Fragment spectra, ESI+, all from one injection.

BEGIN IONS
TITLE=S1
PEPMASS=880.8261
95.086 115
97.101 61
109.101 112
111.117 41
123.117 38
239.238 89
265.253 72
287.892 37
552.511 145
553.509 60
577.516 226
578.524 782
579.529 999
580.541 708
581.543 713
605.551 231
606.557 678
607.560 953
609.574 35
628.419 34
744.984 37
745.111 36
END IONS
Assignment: The ion is C55H108NO6+. What was isolated is the M+2 isotope of that ion. Retention 28.7 min.

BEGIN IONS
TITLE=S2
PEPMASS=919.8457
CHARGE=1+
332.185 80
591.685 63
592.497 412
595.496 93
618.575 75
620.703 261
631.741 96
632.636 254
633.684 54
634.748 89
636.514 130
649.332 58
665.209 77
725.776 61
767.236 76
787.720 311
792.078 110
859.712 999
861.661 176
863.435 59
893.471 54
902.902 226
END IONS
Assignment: Best ion formula, uncertain: C57H111N2O6+. This ion alone may not settle the call. Retention 28.7 min.

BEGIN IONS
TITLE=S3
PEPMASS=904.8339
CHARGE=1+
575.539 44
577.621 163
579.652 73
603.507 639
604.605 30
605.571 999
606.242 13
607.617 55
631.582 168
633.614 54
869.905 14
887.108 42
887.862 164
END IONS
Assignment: Best ion formula, uncertain: C57H110NO6+. Retention 28.8 min.

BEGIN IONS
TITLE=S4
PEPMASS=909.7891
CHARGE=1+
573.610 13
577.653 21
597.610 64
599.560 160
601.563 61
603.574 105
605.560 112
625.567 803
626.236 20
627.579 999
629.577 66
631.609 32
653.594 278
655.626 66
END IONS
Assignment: The ion is C57H106NaO6+. A better scan would help confirm this. Some main peaks are unassigned, so the spectrum may be mixed. Retention 28.8 min.

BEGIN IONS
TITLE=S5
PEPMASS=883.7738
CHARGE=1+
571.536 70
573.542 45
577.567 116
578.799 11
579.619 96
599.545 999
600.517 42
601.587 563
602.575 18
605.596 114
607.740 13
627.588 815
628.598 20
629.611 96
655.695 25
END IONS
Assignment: The ion is C55H104NaO6+. A better scan would help confirm this. Retention 28.8 min.

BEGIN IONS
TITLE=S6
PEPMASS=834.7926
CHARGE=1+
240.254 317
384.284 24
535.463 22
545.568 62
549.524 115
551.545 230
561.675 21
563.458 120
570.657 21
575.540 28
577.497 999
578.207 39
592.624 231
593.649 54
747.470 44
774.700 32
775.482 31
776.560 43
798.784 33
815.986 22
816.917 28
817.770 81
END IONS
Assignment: Best ion formula, uncertain: C53H104NO5+. Some main peaks are unassigned, so the spectrum may be mixed. Retention 28.9 min.

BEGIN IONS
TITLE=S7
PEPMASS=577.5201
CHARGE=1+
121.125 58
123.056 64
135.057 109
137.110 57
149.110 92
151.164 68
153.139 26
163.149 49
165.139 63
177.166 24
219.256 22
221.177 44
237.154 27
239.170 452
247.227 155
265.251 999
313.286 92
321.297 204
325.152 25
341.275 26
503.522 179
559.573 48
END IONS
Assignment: Best ion formula, uncertain: C37H69O4+. Retention 28.9 min.

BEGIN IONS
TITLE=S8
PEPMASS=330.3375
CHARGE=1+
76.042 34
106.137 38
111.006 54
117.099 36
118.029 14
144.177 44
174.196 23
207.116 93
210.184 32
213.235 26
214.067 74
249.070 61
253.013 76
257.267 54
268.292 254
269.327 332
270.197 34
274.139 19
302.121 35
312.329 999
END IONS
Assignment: Best ion formula, uncertain: C20H44NO2+. Retention 28.9 min.

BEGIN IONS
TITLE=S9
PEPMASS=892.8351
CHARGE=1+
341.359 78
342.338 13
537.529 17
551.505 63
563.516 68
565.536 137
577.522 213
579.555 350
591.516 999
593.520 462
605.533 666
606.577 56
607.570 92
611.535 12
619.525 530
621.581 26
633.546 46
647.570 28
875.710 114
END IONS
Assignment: Best ion formula, uncertain: C56H110NO6+. Some main peaks are unassigned, so the spectrum may be mixed. Retention 28.9 min.

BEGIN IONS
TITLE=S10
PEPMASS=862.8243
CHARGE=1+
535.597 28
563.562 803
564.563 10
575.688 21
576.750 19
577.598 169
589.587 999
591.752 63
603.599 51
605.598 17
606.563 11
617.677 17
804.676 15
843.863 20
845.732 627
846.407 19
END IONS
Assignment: Best ion formula, uncertain: C55H108NO5+. A better scan would help confirm this. Retention 28.9 min.

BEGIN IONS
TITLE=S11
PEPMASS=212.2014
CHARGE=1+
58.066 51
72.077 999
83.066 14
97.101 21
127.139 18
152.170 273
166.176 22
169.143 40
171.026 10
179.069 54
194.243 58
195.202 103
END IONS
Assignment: Best ion formula, uncertain: C13H26NO+. A better scan would help confirm this. Some main peaks are unassigned, so the spectrum may be mixed. Retention 28.9 min.

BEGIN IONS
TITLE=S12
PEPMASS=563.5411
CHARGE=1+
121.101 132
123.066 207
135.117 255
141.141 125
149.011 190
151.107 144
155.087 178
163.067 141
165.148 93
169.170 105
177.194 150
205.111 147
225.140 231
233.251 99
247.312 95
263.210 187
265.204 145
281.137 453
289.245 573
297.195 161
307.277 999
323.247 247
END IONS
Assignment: Best ion formula, uncertain: C37H71O3+. A better scan would help confirm this. Some main peaks are unassigned, so the spectrum may be mixed. Retention 29.0 min.

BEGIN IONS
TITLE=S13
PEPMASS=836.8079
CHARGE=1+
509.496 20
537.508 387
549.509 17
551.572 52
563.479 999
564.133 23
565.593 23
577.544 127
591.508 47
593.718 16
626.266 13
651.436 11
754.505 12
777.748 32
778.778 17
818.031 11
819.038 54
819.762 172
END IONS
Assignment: Best ion formula, uncertain: C53H106NO5+. A better scan would help confirm this. Some main peaks are unassigned, so the spectrum may be mixed. Retention 29.0 min.

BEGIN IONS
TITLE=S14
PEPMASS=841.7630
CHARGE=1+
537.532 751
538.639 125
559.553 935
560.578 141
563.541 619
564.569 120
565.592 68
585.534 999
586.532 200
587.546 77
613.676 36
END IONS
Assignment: Best ion formula, uncertain: C53H102NaO5+. This ion alone may not settle the call. Retention 29.0 min.

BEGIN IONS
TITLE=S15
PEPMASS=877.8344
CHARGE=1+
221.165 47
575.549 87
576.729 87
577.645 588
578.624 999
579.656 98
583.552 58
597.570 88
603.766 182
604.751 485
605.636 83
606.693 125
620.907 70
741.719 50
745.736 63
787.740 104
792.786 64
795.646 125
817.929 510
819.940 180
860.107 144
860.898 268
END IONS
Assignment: Best ion formula, uncertain: C55H109N2O5+. A better scan would help confirm this. Retention 29.0 min.

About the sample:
Species: Homo sapiens
Acquired on: LTQ Orbitrap Velos
Sample: material: cells; time: 48 h; treatment: viral protein NSP5 C145A mutant plasmid; strain: HEK293T
Project: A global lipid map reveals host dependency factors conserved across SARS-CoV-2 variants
